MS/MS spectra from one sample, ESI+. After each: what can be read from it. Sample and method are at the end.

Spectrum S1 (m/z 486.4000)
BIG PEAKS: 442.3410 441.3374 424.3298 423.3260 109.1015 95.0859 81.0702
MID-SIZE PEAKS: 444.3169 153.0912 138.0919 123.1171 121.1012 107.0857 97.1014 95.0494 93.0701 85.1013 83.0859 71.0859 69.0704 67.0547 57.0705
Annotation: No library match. No confident formula. Small ions: 123.1171 C9H15+, 121.1012 C9H13+, 109.1015 C8H13+, 107.0857 C8H11+, 97.1014 C7H13+, 95.0859 C7H11+, 93.0701 C7H9+, 85.1013 C6H13+, 83.0859 C6H11+, 81.0702 C6H9+, 71.0859 C5H11+, 69.0704 C5H9+, 67.0547 C5H7+, 57.0705 C4H9+. Retention time: 312 s.

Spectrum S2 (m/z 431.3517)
BIG PEAKS: 133.0862 89.0600 81.0703 [C6H9+]
MID-SIZE PEAKS: 415.2552 413.3390 412.3682 191.1070 [C12H15O2+] 177.1129 135.1170 [C10H15+] 135.0809 [C9H11O+] 123.1170 [C9H15+] 121.1014 [C9H13+] 119.0859 [C9H11+] 109.1016 [C8H13+] 107.0858 [C8H11+] 97.1014 [C7H13+] 95.0857 [C7H11+] 87.0442 [C4H7O2+] 83.0858 [C6H11+] 71.0860 [C5H11+] 69.0704 [C5H9+] 57.0705 [C4H9+]
Annotation: Ion C28H47O3+, likely [M+H]+ of C28H46O3; structure open. Confidence 0.76. Retention time: 313 s.

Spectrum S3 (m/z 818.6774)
BIG PEAKS: 639.6135 638.6100 282.2791 264.2690 184.0737 60.0450
MID-SIZE PEAKS: 656.6203 620.5999 300.2895 283.2829 265.2494 252.2694 121.1012 97.1014 95.0858 89.0599 86.0603 83.0857 81.0702 69.0703 59.0497 57.0706
Annotation: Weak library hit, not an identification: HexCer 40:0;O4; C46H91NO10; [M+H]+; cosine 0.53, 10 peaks. No confident formula. Small ions: 121.1012 C9H13+, 97.1014 C7H13+, 95.0858 C7H11+, 89.0599 C4H9O2+, 86.0603 C4H8NO+, 83.0857 C6H11+, 81.0702 C6H9+, 69.0703 C5H9+, 60.0450 C2H6NO+, 59.0497 C3H7O+, 57.0706 C4H9+. Retention time: 314 s.

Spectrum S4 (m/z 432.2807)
BIG PEAKS: 133.0862 89.0599 [C4H9O2+ (*CCOCCO)]
MID-SIZE PEAKS: 415.2557 [C18H39O10+ (loss of NH3)] 177.1125 [C8H17O4+ (*CCOCCOCCOCCO)] 119.0858 [C9H11+] 95.0858 [C7H11+] 81.0701 [C6H9+] 71.0859 [C5H11+] 57.0705 [C4H9+]
SMALL PEAKS: 416.2596 135.1170 135.0805 134.0895 123.0807 [C8H11O+] 121.1015 [C9H13+] 109.1014 107.0858 97.1012 [C7H13+] 90.0630 87.0442 [C4H7O2+] 83.0858 69.0704
Annotation: [M+NH4]+ of C18H38O10, probably Nonaethylene glycol, OCCOCCOCCOCCOCCOCCOCCOCCOCCO. Class: Organooxygen compounds. Confidence 0.84. Retention time: 314 s.
Ranked candidates for C18H38O10 [M+NH4]+: Nonaethylene glycol, OCCOCCOCCOCCOCCOCCOCCOCCOCCO (0.84) | not listed (0.16)

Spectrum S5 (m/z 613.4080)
BIG PEAKS: 613.4095 [precursor] 89.0599
MID-SIZE PEAKS: 203.0532 [C6H12NaO6+] 177.1126 133.0863 109.1014 [C8H13+] 97.1013 [C7H13+] 95.0857 [C7H11+] 87.0444 [C4H7O2+] 85.1015 [C6H13+] 83.0858 [C6H11+] 81.0702 [C6H9+] 73.0288 [C3H5O2+] 71.0860 [C5H11+] 69.0704 [C5H9+] 59.0497 [C3H7O+] 57.0705 [C4H9+]
SMALL PEAKS: 123.1169 [C9H15+] 117.0912 [C6H13O2+] 107.0855 [C8H11+] 67.0547 [C5H7+] 59.0609
Annotation: Ion C35H58NaO7+, likely [M+Na]+ of C35H58O7; structure open. Another ion of the same compound would help confirm this. Confidence 0.79. Retention time: 315 s.

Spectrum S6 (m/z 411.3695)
BIG PEAKS: 393.3506 201.1641 161.1328 159.1171 157.1015 147.1171 145.1014 135.1171 133.1014 123.1170 121.1014 119.0858 109.1014 107.0857 97.1013 95.0857 85.1015 83.0859 81.0702 71.0860 69.0704 57.0705
Annotation: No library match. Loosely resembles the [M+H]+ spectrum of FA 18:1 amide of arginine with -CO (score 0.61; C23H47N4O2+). Tentative formulas, best first: C23H47N4O2+ (96% of fragment height). Small ions: 161.1328 C12H17+, 159.1171 C12H15+, 157.1015 C12H13+, 147.1171 C11H15+, 145.1014 C11H13+, 135.1171 C10H15+, 123.1170 C9H15+, 121.1014 C9H13+, 119.0858 C9H11+, 109.1014 C8H13+, 107.0857 C8H11+, 97.1013 C7H13+, 95.0857 C7H11+, 85.1015 C6H13+, 83.0859 C6H11+, 81.0702 C6H9+, 71.0860 C5H11+, 69.0704 C5H9+, 57.0705 C4H9+. Retention time: 315 s.

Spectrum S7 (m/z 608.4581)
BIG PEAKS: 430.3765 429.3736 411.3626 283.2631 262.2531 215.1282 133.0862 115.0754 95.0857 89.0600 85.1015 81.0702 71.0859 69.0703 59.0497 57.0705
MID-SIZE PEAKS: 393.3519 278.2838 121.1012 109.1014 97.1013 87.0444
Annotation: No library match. No confident formula. Small ions: 121.1012 C9H13+, 109.1014 C8H13+, 97.1013 C7H13+, 95.0857 C7H11+, 89.0600 C4H9O2+, 87.0444 C4H7O2+, 85.1015 C6H13+, 81.0702 C6H9+, 71.0859 C5H11+, 69.0703 C5H9+, 59.0497 C3H7O+, 57.0705 C4H9+. Retention time: 316 s.

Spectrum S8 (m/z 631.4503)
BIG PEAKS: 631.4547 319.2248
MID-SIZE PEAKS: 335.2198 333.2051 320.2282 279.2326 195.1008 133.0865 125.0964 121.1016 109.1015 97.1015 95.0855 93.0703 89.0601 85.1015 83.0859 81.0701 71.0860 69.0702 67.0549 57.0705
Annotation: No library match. No confident formula. Small ions: 121.1016 C9H13+, 109.1015 C8H13+, 97.1015 C7H13+, 95.0855 C7H11+, 93.0703 C7H9+, 89.0601 C4H9O2+, 85.1015 C6H13+, 83.0859 C6H11+, 81.0701 C6H9+, 71.0860 C5H11+, 69.0702 C5H9+, 67.0549 C5H7+, 57.0705 C4H9+. Retention time: 316 s.

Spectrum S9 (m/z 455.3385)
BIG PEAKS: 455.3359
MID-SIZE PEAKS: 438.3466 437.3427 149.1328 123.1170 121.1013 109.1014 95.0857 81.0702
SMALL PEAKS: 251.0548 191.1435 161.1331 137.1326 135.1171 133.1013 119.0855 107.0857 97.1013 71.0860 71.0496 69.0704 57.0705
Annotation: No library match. No confident formula. Small ions: 161.1331 C12H17+, 149.1328 C11H17+, 137.1326 C10H17+, 135.1171 C10H15+, 123.1170 C9H15+, 121.1013 C9H13+, 119.0855 C9H11+, 109.1014 C8H13+, 107.0857 C8H11+, 97.1013 C7H13+, 95.0857 C7H11+, 81.0702 C6H9+, 71.0860 C5H11+, 71.0496 C4H7O+, 69.0704 C5H9+, 57.0705 C4H9+. Retention time: 318 s.

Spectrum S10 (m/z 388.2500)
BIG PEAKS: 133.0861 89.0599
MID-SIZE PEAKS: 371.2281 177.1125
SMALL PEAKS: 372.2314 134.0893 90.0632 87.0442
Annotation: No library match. Tentative formulas, best first: C20H38NO4S+ (82% of fragment height). Small ions: 89.0599 C4H9O2+. Retention time: 321 s.

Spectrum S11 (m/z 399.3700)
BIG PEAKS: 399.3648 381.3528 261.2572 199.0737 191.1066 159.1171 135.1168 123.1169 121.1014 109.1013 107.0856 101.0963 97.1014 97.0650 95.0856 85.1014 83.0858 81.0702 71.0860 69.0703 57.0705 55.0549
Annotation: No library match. No confident formula. Small ions: 159.1171 C12H15+, 135.1168 C10H15+, 123.1169 C9H15+, 121.1014 C9H13+, 109.1013 C8H13+, 107.0856 C8H11+, 97.1014 C7H13+, 95.0856 C7H11+, 85.1014 C6H13+, 83.0858 C6H11+, 81.0702 C6H9+, 71.0860 C5H11+, 69.0703 C5H9+, 57.0705 C4H9+, 55.0549 C4H7+. Retention time: 321 s.

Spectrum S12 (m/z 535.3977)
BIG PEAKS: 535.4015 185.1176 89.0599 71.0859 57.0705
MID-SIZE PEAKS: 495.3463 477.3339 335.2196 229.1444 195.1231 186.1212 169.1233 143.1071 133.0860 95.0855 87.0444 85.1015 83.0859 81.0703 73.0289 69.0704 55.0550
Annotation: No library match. No confident formula. Small ions: 169.1233 C10H17O2+, 95.0855 C7H11+, 89.0599 C4H9O2+, 87.0444 C4H7O2+, 85.1015 C6H13+, 83.0859 C6H11+, 81.0703 C6H9+, 73.0289 C3H5O2+, 71.0859 C5H11+, 69.0704 C5H9+, 57.0705 C4H9+, 55.0550 C4H7+. Retention time: 322 s.

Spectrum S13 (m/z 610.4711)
BIG PEAKS: 414.3822 413.3780 [C29H49O+] 396.3706 395.3680 159.1170 [C12H15+] 133.0862 129.0912 [C7H13O2+] 109.1013 [C8H13+] 95.0857 [C7H11+] 89.0600 87.0443 [C4H7O2+] 85.1012 [C6H13+] 81.0701 [C6H9+] 71.0860 [C5H11+] 69.0703 [C5H9+] 57.0705 [C4H9+]
MID-SIZE PEAKS: 282.2789 [C18H36NO+] 161.1327 [C12H17+] 133.1016 107.0859 [C8H11+] 97.1012 [C7H13+] 83.0859 [C6H11+]
Annotation: Tentative composition C35H64NO7+. Confidence 0.56. Retention time: 328 s.

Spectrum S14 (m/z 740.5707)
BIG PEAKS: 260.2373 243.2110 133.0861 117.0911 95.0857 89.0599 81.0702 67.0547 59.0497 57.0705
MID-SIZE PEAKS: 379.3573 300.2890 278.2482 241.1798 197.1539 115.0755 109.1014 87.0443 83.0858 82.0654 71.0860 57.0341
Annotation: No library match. Tentative formulas, best first: C42H78NO9+ (100% of fragment height). Small ions: 109.1014 C8H13+, 95.0857 C7H11+, 89.0599 C4H9O2+, 87.0443 C4H7O2+, 83.0858 C6H11+, 82.0654 C5H8N+, 81.0702 C6H9+, 71.0860 C5H11+, 67.0547 C5H7+, 59.0497 C3H7O+, 57.0705 C4H9+, 57.0341 C3H5O+. Retention time: 334 s.

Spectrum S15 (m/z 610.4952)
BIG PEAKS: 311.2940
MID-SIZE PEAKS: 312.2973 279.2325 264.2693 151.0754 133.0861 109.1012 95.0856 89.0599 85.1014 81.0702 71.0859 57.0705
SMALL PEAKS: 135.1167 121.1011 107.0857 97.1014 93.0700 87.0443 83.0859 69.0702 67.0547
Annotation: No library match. No confident formula. Small ions: 109.1012 C8H13+, 95.0856 C7H11+, 89.0599 C4H9O2+, 85.1014 C6H13+, 81.0702 C6H9+, 71.0859 C5H11+, 57.0705 C4H9+. Retention time: 337 s.

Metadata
Organism or sample type: Homo sapiens
Instrument: Q Exactive
This injection: time: day 4; method: C18 reverse phase, positive ESI, Q Exactive; material: feces; extract: ethanol-water (9:1)
